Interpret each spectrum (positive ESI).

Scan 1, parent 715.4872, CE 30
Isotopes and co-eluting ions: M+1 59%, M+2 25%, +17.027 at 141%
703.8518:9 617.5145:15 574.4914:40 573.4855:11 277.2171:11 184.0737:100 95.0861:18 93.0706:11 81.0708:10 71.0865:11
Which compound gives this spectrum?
Precursor loses H3PO4 to 617.5145. Small ions: 95.0861 C7H11+, 93.0706 C7H9+, 81.0708 C6H9+, 71.0865 C5H11+. RT 2.3 min.

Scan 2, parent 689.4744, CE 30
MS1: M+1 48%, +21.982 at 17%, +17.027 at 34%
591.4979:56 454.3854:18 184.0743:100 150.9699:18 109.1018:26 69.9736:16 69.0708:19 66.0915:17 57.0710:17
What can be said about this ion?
Small ions: 109.1018 C8H13+, 69.0708 C5H9+. RT 2.3 min.

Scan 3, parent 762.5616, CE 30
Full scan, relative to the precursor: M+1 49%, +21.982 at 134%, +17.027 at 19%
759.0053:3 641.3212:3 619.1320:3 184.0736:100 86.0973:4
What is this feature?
Tentatively the lipid PC 33:1;O (C41H81NO9P, [M]+). RT 2.3 min.
Peak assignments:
- 184.0736 C5H15NO4P+
- 86.0973 C5H12N+

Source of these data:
Organism: Homo sapiens
MS platform: Thermo Q Exactive Orbitrap
Study design: Untargeted lipidomics of whole blood from patients with maple syrup urine disease (MSUD), MSUD patients after liver transplantation, and healthy controls. The study asks how blood lipid profiles differ between these groups.
Method: reversed-phase C18, positive mode
Clinical group: healthy control
Material: whole blood
Extract: methanol
Run details: chromatography: Reversed phase; Phenomenex Kinetex C18 (30 x 2.1mm,1.7um)
Study: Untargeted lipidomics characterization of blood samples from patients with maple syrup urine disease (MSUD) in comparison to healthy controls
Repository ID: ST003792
